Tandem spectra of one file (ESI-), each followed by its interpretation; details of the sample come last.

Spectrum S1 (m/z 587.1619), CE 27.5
587.1617;217 C25H31O16- precursor,545.1497;35,323.0758;16,179.0350;29,162.0280;58,
161.0246;1000 C9H5O3-,135.0454;53 C8H7O2-,133.0297;289 C8H5O2-,132.0219;17,113.0247;16,
101.0245;17,87.0088;17,71.0138;20,59.0138;51 C2H3O2-
-> Tentative composition C25H31O16-.

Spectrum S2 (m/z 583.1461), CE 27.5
311.0774;83 C14H15O8-,272.0646;106,271.0611;1000 C15H11O5-,177.0192;59 C9H5O4-,168.0066;140 C7H4O5-•,
151.0039;461,149.9960;70,145.0298;88 C9H5O2-,125.0247;192 C6H5O3-,119.0504;284 C8H7O-,
107.0141;118,93.0347;61 C6H5O-,65.0041;66 C4HO-,61.9891;354
-> Tentative composition C29H27O13-.

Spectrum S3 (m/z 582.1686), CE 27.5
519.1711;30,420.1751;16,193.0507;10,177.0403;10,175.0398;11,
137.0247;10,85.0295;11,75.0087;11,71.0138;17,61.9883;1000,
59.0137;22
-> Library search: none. Formula candidates: C33H29NO7P- 0.24.

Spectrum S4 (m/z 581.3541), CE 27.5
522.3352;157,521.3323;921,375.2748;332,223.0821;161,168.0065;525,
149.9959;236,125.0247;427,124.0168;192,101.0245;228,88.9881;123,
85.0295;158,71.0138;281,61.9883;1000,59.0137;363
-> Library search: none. No confident formula. By mass alone: 125.0247 C6H5O3-, 101.0245 C4H5O3-, 85.0295 C4H5O2-, 71.0138 C3H3O2-, 59.0137 C2H3O2-.

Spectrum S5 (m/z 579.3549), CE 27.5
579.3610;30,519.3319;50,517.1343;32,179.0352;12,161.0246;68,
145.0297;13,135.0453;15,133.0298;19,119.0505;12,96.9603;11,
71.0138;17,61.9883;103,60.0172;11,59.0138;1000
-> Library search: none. Formula candidates: C33H47N4O5- 0.11. By mass alone: 59.0138 C2H3O2-.

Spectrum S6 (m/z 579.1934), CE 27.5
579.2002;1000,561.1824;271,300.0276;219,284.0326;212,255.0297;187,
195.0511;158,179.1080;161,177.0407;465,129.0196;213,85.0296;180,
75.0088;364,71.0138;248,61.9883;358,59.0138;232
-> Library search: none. No confident formula. By mass alone: 129.0196 C5H5O4-, 85.0296 C4H5O2-, 75.0088 C2H3O3-, 71.0138 C3H3O2-, 59.0138 C2H3O2-.

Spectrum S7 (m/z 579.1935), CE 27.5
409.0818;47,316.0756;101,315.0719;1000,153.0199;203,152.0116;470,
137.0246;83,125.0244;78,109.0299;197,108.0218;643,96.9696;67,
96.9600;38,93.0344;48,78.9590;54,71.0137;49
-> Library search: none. No confident formula. By mass alone: 125.0244 C6H5O3-, 109.0299 C6H5O2-.

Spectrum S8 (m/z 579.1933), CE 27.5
561.1832;364 C24H33O15- loss of H2O,285.0388;378,284.0323;1000 C15H8O6-•,255.0297;761,227.0350;341 C13H7O4-,
195.0511;371 C6H11O7-,177.0407;804 C6H9O6-,129.0195;410 C5H5O4-,87.0089;246 C3H3O3-,85.0296;341 C4H5O2-,
75.0088;727 C2H3O3-,71.0138;561 C3H3O2-,61.9883;565,59.0138;421 C2H3O2-
-> Tentative composition C24H35O16-.

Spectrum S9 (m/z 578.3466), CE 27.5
505.3123;135,504.3091;762 C25H47NO7P- loss of C3H6O2,280.2362;118,279.2327;1000 C18H31O2-,242.0805;22,
224.0693;90 C7H15NO5P-,168.0434;35,152.9964;34,94.9809;17,80.9652;72,
78.9591;232 O3P-,71.0138;11,61.9883;32,59.0138;248 C2H3O2-
-> Tentatively the lipid LPC 18:2 (C26H50NO7P, [M+CH3COO]-).

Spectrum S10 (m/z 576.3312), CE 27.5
503.2971;164,502.2937;900 C25H45NO7P- loss of C3H6O2,278.2205;126,277.2171;1000 C18H29O2-,242.0799;28,
224.0694;107 C7H15NO5P-,168.0433;49 C4H11NO4P-,152.9960;43 C3H6O5P-,78.9591;293 O3P-,61.9883;24,
59.0138;327 C2H3O2-
-> C28H51NO9P-; most likely C26H48NO7P as [M+CH3COO]-. No structure assigned.

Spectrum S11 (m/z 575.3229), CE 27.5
517.3168;56 C30H45O7- loss of C2H2O2,516.3034;219,515.3003;1000 C30H43O7- loss of C2H4O2,499.3064;39,458.2997;24,
457.2961;112 C28H41O5- loss of C4H6O4,440.2869;20,439.2852;96 C28H39O4- loss of C4H8O5,395.2977;33,87.0088;39,
73.0295;16,72.9930;35,61.9883;462,59.0138;151 C2H3O2-
-> Tentative composition C32H47O9-.

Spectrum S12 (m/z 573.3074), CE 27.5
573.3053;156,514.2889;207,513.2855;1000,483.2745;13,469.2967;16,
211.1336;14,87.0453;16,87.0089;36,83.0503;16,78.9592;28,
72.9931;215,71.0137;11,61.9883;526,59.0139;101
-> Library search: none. No confident formula. By mass alone: 72.9931 C2HO3-, 59.0139 C2H3O2-.

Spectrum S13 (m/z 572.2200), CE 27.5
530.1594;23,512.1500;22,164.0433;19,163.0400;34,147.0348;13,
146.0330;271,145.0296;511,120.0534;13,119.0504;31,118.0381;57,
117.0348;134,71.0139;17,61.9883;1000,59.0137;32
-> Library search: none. No confident formula.

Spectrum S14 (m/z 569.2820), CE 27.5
569.2822;65 C25H45O14- precursor,510.2604;19,509.2601;98 C23H41O12- loss of C2H4O2,421.2076;45 C19H33O10- loss of C6H12O4,377.2180;124 C18H33O8- loss of C7H12O6,
155.1079;38,131.0353;48 C5H7O4-,101.0245;35,88.0487;18,87.0452;919 C4H7O2-,
85.0295;21,71.0138;53 C3H3O2-,61.9883;1000,59.0138;124 C2H3O2-
-> Tentative composition C25H45O14-.

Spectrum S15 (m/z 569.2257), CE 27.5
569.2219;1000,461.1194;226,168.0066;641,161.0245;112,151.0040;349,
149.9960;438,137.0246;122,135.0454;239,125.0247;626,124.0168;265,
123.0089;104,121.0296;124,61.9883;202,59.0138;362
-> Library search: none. No confident formula. By mass alone: 125.0247 C6H5O3-, 59.0138 C2H3O2-.

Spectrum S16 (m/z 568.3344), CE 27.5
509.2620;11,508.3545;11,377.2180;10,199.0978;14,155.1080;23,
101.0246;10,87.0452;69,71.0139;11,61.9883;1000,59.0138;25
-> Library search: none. Formula candidates: C26H50NO12- 0.65. By mass alone: 87.0452 C4H7O2-.

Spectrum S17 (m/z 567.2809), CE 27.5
567.2821;545 C29H43O11- precursor,549.2699;90 C29H41O10- loss of H2O,361.1503;123 C16H25O9-,301.1294;92 C14H21O7-,241.1083;84 C12H17O5-,
205.1234;65 C13H17O2-,199.0978;375 C10H15O4-,179.1080;76 C11H15O2-,175.0402;173 C10H7O3-,160.0168;161,
155.1080;580 C9H15O2-,137.0974;89 C9H13O-,61.9883;1000,59.0138;118 C2H3O2-
-> The ion is C29H43O11-.

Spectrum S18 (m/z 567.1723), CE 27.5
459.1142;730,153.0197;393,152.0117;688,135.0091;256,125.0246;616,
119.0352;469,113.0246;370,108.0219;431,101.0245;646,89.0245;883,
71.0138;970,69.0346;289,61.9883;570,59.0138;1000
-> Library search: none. Formula candidates: C26H31O14- 0.89. If C26H31O14-: peaks explained: 459.1142 C19H23O13-, 153.0197 C7H5O4-, 125.0246 C6H5O3-, 119.0352 C4H7O4-, 113.0246 C5H5O3-, 101.0245 C4H5O3-, 89.0245 C3H5O3-, 71.0138 C3H3O2-, 69.0346 C4H5O-, 59.0138 C2H3O2-.

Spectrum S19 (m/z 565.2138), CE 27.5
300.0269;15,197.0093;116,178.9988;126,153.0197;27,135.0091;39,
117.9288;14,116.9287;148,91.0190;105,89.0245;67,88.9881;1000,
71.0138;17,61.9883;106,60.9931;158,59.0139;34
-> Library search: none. Formula candidates: C24H37O15- 0.89; C25H33N4O11- 0.08. If C24H37O15-: assigned ions: 197.0093 C8H5O6-, 89.0245 C3H5O3-, 88.9881 C2HO4-, 60.9931 CHO3-.

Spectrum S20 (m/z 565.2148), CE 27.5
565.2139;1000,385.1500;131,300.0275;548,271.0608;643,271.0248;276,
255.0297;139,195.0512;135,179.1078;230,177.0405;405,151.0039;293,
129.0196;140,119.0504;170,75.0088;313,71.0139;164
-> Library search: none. Formula candidates: C24H37O15- 0.40; C25H33N4O11- 0.08. By mass alone: 129.0196 C5H5O4-, 75.0088 C2H3O3-, 71.0139 C3H3O2-.

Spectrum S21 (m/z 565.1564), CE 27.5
385.1499;75 C18H25O9- loss of C8H4O5,301.0320;76,300.0276;581 C15H8O7-•,272.0646;99,271.0609;1000 C15H11O5-,
271.0252;318,255.0298;147,225.1132;77 C12H17O4-,177.0407;100 C6H9O6-,151.0039;403,
119.0504;268 C8H7O-,107.0140;106,75.0088;86 C2H3O3-,71.0138;75 C3H3O2-
-> C26H29O14-; most likely C26H30O14 as [M-H]-. No structure assigned.
Ranked candidates for C26H30O14 [M-H]-: 0.15 Pyrroside B, O=C1CC(c2ccc(O)cc2)Oc2cc(OC3OC(COC4OCC(O)(CO)C4O)C(O)C(O)C3O)cc(O)c21; 0.10 O=C1CC(c2ccc(O)cc2)Oc2cc(OC3OC(CO)C(O)C(O)C3OC3OCC(O)C(O)C3O)cc(O)c21; 0.05 O=C1CC(c2ccc(O)cc2)Oc2cc(OC3OC(COC4OCC(O)C(O)C4O)C(O)C(O)C3O)cc(O)c21; 0.04 O=C1CC(c2ccc(O)cc2)Oc2cc(OC3OC(CO)C(O)C(O)C3OC3OCC(O)(CO)C3O)cc(O)c21; 0.03 O=C1CC(c2ccc(OC3OCC(OC4OC(CO)C(O)C(O)C4O)C(O)C3O)cc2)Oc2cc(O)cc(O)c21; 0.63 something else

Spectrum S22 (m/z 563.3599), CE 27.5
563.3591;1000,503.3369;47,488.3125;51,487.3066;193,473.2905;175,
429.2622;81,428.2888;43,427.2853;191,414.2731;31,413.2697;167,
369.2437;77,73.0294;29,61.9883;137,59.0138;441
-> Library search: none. No confident formula. By mass alone: 73.0294 C3H5O2-, 59.0138 C2H3O2-.

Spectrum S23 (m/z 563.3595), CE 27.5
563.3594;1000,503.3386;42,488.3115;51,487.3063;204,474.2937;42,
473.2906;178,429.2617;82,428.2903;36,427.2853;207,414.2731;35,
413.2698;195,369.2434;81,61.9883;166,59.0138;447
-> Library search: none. No confident formula. By mass alone: 59.0138 C2H3O2-.

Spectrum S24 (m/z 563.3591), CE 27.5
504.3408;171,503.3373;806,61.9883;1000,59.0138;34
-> The ion is C32H51O8-. Much of the strong signal is not assigned to this ion.

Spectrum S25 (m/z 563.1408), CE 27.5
563.1403;347 C26H27O14- precursor,432.1012;133,431.0978;741 C21H19O10- loss of C5H8O4,430.0901;205 C21H18O10-•,417.0837;28,
286.0438;83,285.0402;806 C15H9O6-,284.0289;139,283.0246;1000,256.0334;51,
255.0296;454,227.0350;49 C13H7O4-,211.0396;31,183.0453;29
-> Tentatively CC1OC(Oc2c(-c3ccc(O)cc3)oc3cc(OC4OCC(O)C(O)C4O)cc(O)c3c2=O)C(O)C(O)C1O or a related isomer (C26H28O14, [M-H]-). Likely class: Flavonoids.
Ranked candidates for C26H28O14 [M-H]-: 0.20 Kaenpferol 3-xyloside 7-rhamnoside, CC1OC(Oc2cc(O)c3c(=O)c(OC4OCC(O)C(O)C4O)c(-c4ccc(O)cc4)oc3c2)C(O)C(O)C1O; 0.17 Kaempferol 3-arabinofuranoside-7-rhamnoside, CC1OC(Oc2cc(O)c3c(=O)c(OC4OC(CO)C(O)C4O)c(-c4ccc(O)cc4)oc3c2)C(O)C(O)C1O; 0.07 kaempferol 3-O-apiofuranosyl-7-O-rhamnopyranoside, CC1OC(Oc2cc(O)c3c(=O)c(OC4OCC(O)(CO)C4O)c(-c4ccc(O)cc4)oc3c2)C(O)C(O)C1O; 0.06 CC1OC(Oc2c(-c3ccc(O)cc3)oc3cc(OC4OCC(O)C(O)C4O)cc(O)c3c2=O)C(O)C(O)C1O; 0.03 CC(O)C1OC(Oc2cc(O)c3c(=O)c(OC4OC(CO)C(O)C4O)c(-c4ccc(O)cc4)oc3c2)C(O)C1O; 0.47 something else

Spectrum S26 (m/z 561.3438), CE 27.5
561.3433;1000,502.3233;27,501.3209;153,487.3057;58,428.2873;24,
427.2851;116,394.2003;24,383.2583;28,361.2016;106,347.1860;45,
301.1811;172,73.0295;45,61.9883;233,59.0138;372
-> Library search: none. No confident formula. By mass alone: 73.0295 C3H5O2-, 59.0138 C2H3O2-.

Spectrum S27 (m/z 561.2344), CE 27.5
543.2225;308 C29H35O10- loss of H2O,397.1138;292 C18H21O10- loss of C11H16O,337.0929;371 C16H17O8-,193.0506;289 C10H9O4-,175.0401;1000 C10H7O3-,
163.1131;239 C11H15O-,160.0167;933,134.0376;308 C8H6O2-•,132.0219;205,101.0245;304 C4H5O3-,
89.0245;213 C3H5O3-,71.0146;348 C3H3O2-,61.9890;445,59.0145;402 C2H3O2-
-> Tentative composition C29H37O11-.

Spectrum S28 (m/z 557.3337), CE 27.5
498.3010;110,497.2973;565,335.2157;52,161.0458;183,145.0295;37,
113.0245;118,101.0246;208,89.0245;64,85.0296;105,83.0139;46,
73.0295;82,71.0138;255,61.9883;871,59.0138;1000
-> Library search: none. No confident formula. By mass alone: 161.0458 C6H9O5-, 113.0245 C5H5O3-, 101.0246 C4H5O3-, 89.0245 C3H5O3-, 85.0296 C4H5O2-, 73.0295 C3H5O2-, 71.0138 C3H3O2-, 59.0138 C2H3O2-. Possible markers: 161.0458 (hexose fragment).

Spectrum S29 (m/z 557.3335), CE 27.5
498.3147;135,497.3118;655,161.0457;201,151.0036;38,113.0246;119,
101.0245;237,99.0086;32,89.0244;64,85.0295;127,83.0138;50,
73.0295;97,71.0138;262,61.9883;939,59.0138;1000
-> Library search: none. Formula candidates: C30H45N4O6- 0.31. By mass alone: 161.0457 C6H9O5-, 113.0246 C5H5O3-, 101.0245 C4H5O3-, 89.0244 C3H5O3-, 85.0295 C4H5O2-, 73.0295 C3H5O2-, 71.0138 C3H3O2-, 59.0138 C2H3O2-. Possible markers: 161.0457 (hexose fragment).
